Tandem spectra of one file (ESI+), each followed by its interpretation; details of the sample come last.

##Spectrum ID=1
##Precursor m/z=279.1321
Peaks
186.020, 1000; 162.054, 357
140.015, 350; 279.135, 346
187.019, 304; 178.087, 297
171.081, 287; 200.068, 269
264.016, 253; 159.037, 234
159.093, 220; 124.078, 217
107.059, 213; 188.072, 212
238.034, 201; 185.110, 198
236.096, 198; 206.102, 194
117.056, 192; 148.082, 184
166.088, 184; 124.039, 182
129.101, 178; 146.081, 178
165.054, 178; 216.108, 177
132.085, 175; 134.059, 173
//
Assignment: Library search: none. Formula: undetermined. By mass alone: 146.081 C6H12NO3+. Retention 1.8 min.

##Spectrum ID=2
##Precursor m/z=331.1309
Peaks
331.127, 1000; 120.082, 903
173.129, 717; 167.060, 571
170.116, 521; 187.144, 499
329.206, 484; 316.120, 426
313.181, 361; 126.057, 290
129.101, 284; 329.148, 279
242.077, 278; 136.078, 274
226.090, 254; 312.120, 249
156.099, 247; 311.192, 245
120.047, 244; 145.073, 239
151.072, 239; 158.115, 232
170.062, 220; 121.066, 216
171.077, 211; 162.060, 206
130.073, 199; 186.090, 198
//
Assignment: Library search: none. Formula: undetermined. By mass alone: 121.066 C8H9O+. Retention 2.4 min.

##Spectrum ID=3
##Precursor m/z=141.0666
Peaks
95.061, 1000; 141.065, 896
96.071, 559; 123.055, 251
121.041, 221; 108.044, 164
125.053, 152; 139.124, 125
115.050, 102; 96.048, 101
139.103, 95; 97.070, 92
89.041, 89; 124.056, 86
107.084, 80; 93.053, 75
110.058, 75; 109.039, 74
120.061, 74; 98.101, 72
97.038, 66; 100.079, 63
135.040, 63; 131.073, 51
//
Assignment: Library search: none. Formula: undetermined. Losses from the precursor: H2O to 123.055, CH2O2 to 95.061. By mass alone: 115.050 C4H7N2O2+, 109.039 C5H5N2O+, 95.061 C5H7N2+. Retention 0.4 min.

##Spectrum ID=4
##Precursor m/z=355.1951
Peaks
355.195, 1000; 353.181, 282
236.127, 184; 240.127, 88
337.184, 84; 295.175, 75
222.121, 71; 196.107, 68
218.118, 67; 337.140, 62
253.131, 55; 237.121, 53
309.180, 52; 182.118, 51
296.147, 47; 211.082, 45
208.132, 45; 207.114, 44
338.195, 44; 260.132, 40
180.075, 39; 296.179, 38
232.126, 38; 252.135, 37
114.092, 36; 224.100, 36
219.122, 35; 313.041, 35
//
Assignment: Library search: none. Candidate ion formulas, none certain: C16H27N4O5+ (score 0.36, explains 86%). Losses from the precursor: C2H4O2 to 295.175. By mass alone: 114.092 C6H12NO+. Retention 1.1 min.

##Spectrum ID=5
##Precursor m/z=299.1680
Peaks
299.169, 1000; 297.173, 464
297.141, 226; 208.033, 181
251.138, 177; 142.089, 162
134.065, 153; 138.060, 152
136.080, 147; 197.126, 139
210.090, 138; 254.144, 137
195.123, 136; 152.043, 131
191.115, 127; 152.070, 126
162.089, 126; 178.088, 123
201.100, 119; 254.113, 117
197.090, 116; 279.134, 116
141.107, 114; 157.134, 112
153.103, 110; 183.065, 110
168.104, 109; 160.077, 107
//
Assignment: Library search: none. Formula: undetermined. By mass alone: 157.134 C8H17N2O+. Retention 1.7 min.

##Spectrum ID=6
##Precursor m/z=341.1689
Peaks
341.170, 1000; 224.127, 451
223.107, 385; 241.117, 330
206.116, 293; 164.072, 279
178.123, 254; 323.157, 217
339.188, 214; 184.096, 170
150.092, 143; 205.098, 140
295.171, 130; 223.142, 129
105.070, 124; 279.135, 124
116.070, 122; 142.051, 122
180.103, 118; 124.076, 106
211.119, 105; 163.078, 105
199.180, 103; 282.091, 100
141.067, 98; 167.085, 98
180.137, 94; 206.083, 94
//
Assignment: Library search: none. Formula: undetermined. By mass alone: 124.076 C7H10NO+, 116.070 C5H10NO2+, 105.070 C8H9+. Retention 3.2 min.

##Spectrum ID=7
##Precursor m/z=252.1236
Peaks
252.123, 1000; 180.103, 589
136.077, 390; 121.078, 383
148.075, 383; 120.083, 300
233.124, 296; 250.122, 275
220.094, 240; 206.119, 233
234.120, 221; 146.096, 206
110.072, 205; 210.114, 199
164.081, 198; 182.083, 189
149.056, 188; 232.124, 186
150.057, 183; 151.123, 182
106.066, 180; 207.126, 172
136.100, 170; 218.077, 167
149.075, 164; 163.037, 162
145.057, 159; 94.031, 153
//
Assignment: Tentative composition C13H18NO4+. This scan alone may not settle the call. Some main peaks are unassigned, so the spectrum may be mixed. Retention 1.5 min.

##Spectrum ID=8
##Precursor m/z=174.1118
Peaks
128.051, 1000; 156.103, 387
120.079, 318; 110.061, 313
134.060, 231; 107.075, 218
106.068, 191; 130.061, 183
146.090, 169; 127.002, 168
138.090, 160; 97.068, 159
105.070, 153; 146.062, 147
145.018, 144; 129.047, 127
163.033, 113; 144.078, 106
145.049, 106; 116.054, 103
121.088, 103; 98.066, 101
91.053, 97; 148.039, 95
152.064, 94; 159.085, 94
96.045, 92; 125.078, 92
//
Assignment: The ion is C8H16NO3+. Some main peaks are unassigned, so the spectrum may be mixed. Retention 1.2 min.

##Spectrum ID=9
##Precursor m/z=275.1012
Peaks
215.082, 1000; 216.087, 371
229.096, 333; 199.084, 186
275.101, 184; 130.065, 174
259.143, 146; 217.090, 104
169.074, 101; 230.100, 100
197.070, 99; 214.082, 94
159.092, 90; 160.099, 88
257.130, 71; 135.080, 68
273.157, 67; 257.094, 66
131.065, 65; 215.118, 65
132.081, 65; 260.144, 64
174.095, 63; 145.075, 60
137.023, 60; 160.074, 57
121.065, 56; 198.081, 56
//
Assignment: Likely formula C14H14N2O4 ([M+H]+, ion C14H15N2O4+). Retention 3.1 min.
Peaks: 275.101 precursor; 257.094 C14H13N2O3+ (H2O lost); 229.096 C13H13N2O2+ (CH2O2 lost); 215.082 C12H11N2O2+ (C2H4O2 lost); 197.070 C12H9N2O+ (C2H6O3 lost); 159.092 C10H11N2+ (C4H4O4 lost); 137.023 C7H5O3+ (C7H10N2O lost); 135.080 C9H11O+ (C5H4N2O3 lost); 132.081 C9H10N+ (C5H5NO4 lost); 130.065 C9H8N+ (C5H7NO4 lost); 121.065 C8H9O+ (C6H6N2O3 lost)

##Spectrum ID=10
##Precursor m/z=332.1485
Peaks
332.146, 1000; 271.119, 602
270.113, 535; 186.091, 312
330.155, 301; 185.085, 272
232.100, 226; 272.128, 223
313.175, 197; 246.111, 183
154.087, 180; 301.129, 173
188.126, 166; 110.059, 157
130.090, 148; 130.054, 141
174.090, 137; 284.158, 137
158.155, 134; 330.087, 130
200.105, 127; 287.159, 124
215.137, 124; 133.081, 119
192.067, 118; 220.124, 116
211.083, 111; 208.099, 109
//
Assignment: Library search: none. Formula: undetermined. Losses from the precursor: C2H4O2 to 272.128, C6H10O4 to 186.091. Retention 0.7 min.

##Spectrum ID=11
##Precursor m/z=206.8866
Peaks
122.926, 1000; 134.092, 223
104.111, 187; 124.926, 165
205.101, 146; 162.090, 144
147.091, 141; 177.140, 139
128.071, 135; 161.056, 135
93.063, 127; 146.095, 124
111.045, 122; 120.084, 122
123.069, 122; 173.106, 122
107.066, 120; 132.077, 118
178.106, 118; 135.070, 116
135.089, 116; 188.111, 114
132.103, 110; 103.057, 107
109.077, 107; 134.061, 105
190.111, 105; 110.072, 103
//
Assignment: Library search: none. Formula: undetermined. Retention 0.3 min.

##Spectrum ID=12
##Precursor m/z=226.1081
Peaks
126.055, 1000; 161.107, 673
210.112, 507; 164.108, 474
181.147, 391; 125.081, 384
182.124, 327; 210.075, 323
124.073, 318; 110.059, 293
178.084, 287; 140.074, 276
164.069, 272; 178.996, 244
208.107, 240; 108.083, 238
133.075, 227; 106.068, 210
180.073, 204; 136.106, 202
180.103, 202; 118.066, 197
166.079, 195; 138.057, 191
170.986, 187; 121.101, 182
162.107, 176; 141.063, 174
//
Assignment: Tentative composition C11H16NO4+. This scan alone may not settle the call. Some main peaks are unassigned, so the spectrum may be mixed. Retention 1.5 min.

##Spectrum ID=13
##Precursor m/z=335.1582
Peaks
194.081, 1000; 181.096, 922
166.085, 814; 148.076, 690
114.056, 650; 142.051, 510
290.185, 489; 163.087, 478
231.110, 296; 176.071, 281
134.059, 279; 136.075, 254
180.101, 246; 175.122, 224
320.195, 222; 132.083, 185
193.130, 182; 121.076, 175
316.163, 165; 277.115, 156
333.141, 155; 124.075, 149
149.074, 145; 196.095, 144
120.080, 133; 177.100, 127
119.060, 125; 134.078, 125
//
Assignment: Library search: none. Candidate ion formulas, none certain: C17H23N2O5+ (score 0.34, explains 66%). By mass alone: 142.051 C6H8NO3+, 121.076 C7H9N2+, 120.080 C8H10N+, 119.060 C7H7N2+. Retention 3.7 min.

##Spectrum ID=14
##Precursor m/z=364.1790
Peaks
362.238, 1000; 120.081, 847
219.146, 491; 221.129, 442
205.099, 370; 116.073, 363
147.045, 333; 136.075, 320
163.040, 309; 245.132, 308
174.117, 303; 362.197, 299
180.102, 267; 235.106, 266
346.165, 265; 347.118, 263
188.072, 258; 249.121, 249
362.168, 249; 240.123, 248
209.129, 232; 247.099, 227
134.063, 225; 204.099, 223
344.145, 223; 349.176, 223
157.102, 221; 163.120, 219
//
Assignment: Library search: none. Formula: undetermined. By mass alone: 157.102 C12H13+, 120.081 C8H10N+. Retention 3.0 min.

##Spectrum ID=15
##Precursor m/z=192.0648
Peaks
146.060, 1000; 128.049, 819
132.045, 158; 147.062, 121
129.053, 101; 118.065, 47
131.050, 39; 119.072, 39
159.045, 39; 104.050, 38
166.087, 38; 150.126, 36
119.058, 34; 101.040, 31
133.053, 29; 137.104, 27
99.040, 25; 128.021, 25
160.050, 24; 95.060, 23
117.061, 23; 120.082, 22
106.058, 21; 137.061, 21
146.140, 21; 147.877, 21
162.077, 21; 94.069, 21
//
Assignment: Likely (2-oxo-2,3-dihydro-1H-indol-3-yl)acetic acid, O=C(O)CC1C(O)=Nc2ccccc21 (C10H9NO3, [M+H]+). Likely class: Indoles and derivatives. Retention 2.7 min.
Candidates for C10H9NO3 [M+H]+, with the chance of each: (2-oxo-2,3-dihydro-1H-indol-3-yl)acetic acid, O=C(O)CC1C(O)=Nc2ccccc21 86%; something else 14%
Peaks: 146.060 C9H8NO+ (CH2O2 lost); 128.049 C9H6N+ (CH2O2 + H2O lost); 118.065 C8H8N+ (C2H2O3 lost)

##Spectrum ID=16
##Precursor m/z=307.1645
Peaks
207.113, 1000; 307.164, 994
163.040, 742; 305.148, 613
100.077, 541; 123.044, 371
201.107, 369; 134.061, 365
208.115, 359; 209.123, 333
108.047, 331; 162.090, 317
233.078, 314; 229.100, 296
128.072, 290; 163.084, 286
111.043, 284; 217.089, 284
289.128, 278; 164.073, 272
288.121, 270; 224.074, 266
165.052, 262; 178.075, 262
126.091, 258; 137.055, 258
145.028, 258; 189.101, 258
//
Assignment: Tentative composition C16H23N2O4+. Retention 0.9 min.

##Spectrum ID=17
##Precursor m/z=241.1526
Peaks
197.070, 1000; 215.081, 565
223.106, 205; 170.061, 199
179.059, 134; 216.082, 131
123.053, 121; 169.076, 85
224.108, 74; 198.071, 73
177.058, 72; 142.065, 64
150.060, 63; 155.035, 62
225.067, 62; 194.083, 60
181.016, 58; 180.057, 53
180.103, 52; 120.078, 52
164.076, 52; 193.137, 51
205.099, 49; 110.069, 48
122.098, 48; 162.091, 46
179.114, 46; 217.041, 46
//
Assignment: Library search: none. Formula: undetermined. Retention 2.0 min.

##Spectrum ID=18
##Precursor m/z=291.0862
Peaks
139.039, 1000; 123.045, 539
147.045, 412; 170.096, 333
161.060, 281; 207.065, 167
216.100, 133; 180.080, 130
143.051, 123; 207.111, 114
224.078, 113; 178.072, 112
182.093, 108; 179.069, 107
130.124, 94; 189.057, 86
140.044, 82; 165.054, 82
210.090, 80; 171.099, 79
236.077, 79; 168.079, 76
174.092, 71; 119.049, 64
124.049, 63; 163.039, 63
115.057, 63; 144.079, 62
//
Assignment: [M+H]+ of C15H14O6; best candidate, uncertain: epicatechin, Oc1cc(O)c2c(c1)OC(c1ccc(O)c(O)c1)C(O)C2. Likely class: Flavonoids. Retention 2.7 min.
Candidates for C15H14O6 [M+H]+, with the chance of each: epicatechin, Oc1cc(O)c2c(c1)OC(c1ccc(O)c(O)c1)C(O)C2 58%; 3`,4,4`,5,7-Pentahydroxyflavan, Oc1cc(O)c2c(c1)OC(c1ccc(O)c(O)c1)CC2O 7%; something else 35%
Peaks: 207.065 C11H11O4+ (C4H4O2 lost); 179.069 C10H11O3+ (C5H4O3 lost); 165.054 C9H9O3+ (C6H6O3 lost); 163.039 C9H7O3+ (C6H8O3 lost); 161.060 C10H9O2+ (C5H6O4 lost); 147.045 C9H7O2+ (C6H8O4 lost); 139.039 C7H7O3+ (C8H8O3 lost); 123.045 C7H7O2+ (C8H8O4 lost); 119.049 C8H7O+ (C7H8O5 lost)

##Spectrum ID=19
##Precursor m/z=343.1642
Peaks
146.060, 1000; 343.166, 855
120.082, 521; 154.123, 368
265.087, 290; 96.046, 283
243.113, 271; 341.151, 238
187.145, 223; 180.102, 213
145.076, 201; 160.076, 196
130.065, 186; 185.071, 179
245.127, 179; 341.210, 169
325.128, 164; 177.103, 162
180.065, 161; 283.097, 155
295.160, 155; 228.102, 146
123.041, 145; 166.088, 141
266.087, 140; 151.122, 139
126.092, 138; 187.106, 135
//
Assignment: Likely formula C19H22N2O4 ([M+H]+, ion C19H23N2O4+). Retention 3.5 min.
Peaks: 343.166 precursor; 283.097 C17H15O4+ (C2H8N2 lost); 265.087 C17H13O3+ (C2H10N2O lost); 243.113 C14H15N2O2+ (C5H8O2 lost); 228.102 C14H14NO2+ (C5H9NO2 lost); 185.071 C11H9N2O+ (C8H14O3 lost); 180.102 C10H14NO2+ (C9H9NO2 lost); 180.065 C9H10NO3+ (C10H13NO lost); 160.076 C10H10NO+ (C9H13NO3 lost); 154.123 C9H16NO+ (C10H7NO3 lost); 151.122 C9H15N2+ (C10H8O4 lost); 146.060 C9H8NO+ (C10H15NO3 lost); 145.076 C9H9N2+ (C10H14O4 lost); 130.065 C9H8N+; 123.041 C2H7N2O4+; 120.082 C8H10N+

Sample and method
Organism or sample type: Homo sapiens
Acquired on: maXis
Method: aqueous extract, maXis
Material: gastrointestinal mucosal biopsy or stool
Project: Human dataset
